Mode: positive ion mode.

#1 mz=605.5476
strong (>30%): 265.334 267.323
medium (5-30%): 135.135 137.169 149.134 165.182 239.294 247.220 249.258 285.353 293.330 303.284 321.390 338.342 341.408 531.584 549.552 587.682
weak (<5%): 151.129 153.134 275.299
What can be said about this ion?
Tentative composition C39H73O4+. Retention time: 3560 s.

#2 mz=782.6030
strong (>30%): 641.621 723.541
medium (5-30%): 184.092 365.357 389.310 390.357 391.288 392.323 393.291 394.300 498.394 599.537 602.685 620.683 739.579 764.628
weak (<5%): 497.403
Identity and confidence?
Tentative composition C45H85NO7P+. Estimated probability 0.58. Retention time: 3563 s.
Peak assignments: 641.621 = C44H81O2+ (loss of CH4NO5P); 599.537 = C40H71O3+ (loss of C5H14NO4P); 390.357 = C22H48NO4+

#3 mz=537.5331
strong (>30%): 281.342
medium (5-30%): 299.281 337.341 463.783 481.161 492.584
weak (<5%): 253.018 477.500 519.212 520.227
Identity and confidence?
Ion formula C34H69N2O2+; adduct and structure open. This scan alone may not settle the call. Retention time: 3564 s.

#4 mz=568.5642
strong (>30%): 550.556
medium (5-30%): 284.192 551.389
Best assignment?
Likely the lipid Cer 36:0;O2 (C36H73NO3, [M+H]+). Estimated probability 0.72. Retention time: 3568 s.
Peak assignments: 550.556 = C36H72NO2+ (loss of H2O)

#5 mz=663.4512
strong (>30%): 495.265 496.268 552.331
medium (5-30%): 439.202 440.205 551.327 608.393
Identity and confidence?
Ion formula C42H64O4P+; adduct and structure open. Some main peaks are unassigned, so the spectrum may be mixed. Retention time: 3570 s.

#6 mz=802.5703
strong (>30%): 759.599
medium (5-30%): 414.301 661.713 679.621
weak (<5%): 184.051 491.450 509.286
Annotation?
Tentative composition C45H82NNaO7P+. This ion alone may not settle the call. Retention time: 3576 s.

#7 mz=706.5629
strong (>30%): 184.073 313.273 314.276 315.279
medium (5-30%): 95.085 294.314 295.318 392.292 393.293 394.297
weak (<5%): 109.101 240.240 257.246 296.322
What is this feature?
Tentatively the lipid PE O-34:1 (C39H78NO7P, [M+H]+). What was isolated is the M+2 isotope of that ion. Estimated probability 0.66. Retention time: 3578 s.

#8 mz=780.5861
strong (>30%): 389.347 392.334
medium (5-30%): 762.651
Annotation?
Ion formula C45H83NO7P+; adduct and structure open. This scan alone may not settle the call. Retention time: 3580 s.

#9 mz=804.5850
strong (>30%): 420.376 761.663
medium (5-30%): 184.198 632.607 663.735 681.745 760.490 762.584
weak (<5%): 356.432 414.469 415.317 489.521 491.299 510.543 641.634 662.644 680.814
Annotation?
Tentative composition C47H83NO7P+. This scan alone may not settle the call. Retention time: 3584 s.

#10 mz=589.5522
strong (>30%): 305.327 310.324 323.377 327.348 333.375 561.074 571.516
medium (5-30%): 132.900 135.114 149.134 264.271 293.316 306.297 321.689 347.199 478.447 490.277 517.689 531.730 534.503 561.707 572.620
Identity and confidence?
Ion formula C39H73O3+; adduct and structure open. This scan alone may not settle the call. Retention time: 3589 s.

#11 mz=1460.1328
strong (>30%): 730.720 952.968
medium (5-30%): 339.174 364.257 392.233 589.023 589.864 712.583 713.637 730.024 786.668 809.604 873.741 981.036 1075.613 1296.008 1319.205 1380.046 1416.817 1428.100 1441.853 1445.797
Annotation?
Tentative composition C82H161N2O14P2+. This ion alone may not settle the call. Retention time: 3591 s.

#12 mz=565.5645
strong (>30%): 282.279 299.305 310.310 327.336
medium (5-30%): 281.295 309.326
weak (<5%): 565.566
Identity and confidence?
Likely N-[2-(hexadecanoylamino)ethyl]octadecanamide, CCCCCCCCCCCCCCCCCC(=O)NCCNC(=O)CCCCCCCCCCCCCCC or a close isomer (C36H72N2O2, [M+H]+). Estimated probability 0.73. Retention time: 3593 s.
Candidates for C36H72N2O2 [M+H]+, with the chance of each: N-[2-(hexadecanoylamino)ethyl]octadecanamide, CCCCCCCCCCCCCCCCCC(=O)NCCNC(=O)CCCCCCCCCCCCCCC: 73%; other: 27%
Peak assignments: 565.566 = C36H73N2O2+ (precursor); 327.336 = C20H43N2O+; 310.310 = C20H40NO+; 309.326 = C20H41N2+; 299.305 = C18H39N2O+; 282.279 = C18H36NO+; 281.295 = C18H37N2+

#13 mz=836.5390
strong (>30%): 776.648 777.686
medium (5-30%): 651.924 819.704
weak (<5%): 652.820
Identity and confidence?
Ion formula C46H79NO10P+; adduct and structure open. This scan alone may not settle the call. Some main peaks are unassigned, so the spectrum may be mixed. Retention time: 3597 s.

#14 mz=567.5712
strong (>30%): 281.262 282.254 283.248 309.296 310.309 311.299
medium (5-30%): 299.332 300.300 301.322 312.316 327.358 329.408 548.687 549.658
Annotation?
Tentative composition C36H73N2O2+. What was isolated is the M+2 isotope of that ion. Retention time: 3597 s.

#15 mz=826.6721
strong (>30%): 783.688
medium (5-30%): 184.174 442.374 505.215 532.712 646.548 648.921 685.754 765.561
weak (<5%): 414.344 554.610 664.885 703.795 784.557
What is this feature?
Tentative composition C48H92NO9+. This ion alone may not settle the call. Retention time: 3602 s.

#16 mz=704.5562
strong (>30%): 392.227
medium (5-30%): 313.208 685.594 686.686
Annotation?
Ion formula C39H79NO7P+; adduct and structure open. This scan alone may not settle the call. Some main peaks are unassigned, so the spectrum may be mixed. Retention time: 3634 s.

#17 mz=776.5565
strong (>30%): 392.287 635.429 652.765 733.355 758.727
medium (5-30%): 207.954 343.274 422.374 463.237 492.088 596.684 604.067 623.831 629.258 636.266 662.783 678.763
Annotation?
Tentative composition C45H79NO7P+. Retention time: 3635 s.

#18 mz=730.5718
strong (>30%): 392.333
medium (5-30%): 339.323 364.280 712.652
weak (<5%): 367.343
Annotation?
Ion formula C41H81NO7P+; adduct and structure open. This scan alone may not settle the call. Retention time: 3637 s.

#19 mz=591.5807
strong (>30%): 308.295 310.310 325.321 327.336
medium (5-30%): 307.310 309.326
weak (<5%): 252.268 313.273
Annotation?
Tentatively N-[2-[[(Z)-octadec-9-enoyl]amino]ethyl]octadecanamide, CCCCCCCCC=CCCCCCCCC(=O)NCCNC(=O)CCCCCCCCCCCCCCCCC or a related isomer (C38H74N2O2, [M+H]+). Estimated probability 0.64. Retention time: 3638 s.
Candidates for C38H74N2O2 [M+H]+, with the chance of each: N-[2-[[(Z)-octadec-9-enoyl]amino]ethyl]octadecanamide, CCCCCCCCC=CCCCCCCCC(=O)NCCNC(=O)CCCCCCCCCCCCCCCCC: 64%; other: 36%
Peak assignments: 327.336 = C20H43N2O+; 325.321 = C20H41N2O+; 310.310 = C20H40NO+; 309.326 = C20H41N2+; 308.295 = C20H38NO+; 307.310 = C20H39N2+

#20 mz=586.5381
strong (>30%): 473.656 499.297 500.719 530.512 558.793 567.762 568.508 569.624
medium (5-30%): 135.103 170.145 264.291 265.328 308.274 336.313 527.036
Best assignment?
Ion formula C35H72NO5+; adduct and structure open. This scan alone may not settle the call. Retention time: 3639 s.

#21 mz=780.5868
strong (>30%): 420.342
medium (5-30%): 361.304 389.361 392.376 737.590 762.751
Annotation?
Tentative composition C45H83NO7P+. This scan alone may not settle the call. Retention time: 3641 s.

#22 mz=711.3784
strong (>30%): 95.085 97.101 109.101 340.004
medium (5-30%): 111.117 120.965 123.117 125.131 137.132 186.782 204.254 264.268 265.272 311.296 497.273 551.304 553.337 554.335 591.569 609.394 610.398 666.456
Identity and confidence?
By mass alone: 137.132 C10H17+, 123.117 C9H15+, 111.117 C8H15+, 109.101 C8H13+, 97.101 C7H13+, 95.085 C7H11+. Formula: undetermined. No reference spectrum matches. Retention time: 3641 s.

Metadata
Sample origin: Mus musculus
Mass spectrometer: LTQ Orbitrap Velos
Preparation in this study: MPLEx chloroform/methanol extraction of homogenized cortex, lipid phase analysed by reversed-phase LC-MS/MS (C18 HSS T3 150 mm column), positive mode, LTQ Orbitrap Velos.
Time: 4 days
Material: brain cortex
Treatment: West Nile virus E218A mutant
Method: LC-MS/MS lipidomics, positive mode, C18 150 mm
Strain: C57BL/6J
Extract: MPLEx chloroform/methanol, lipid phase
Data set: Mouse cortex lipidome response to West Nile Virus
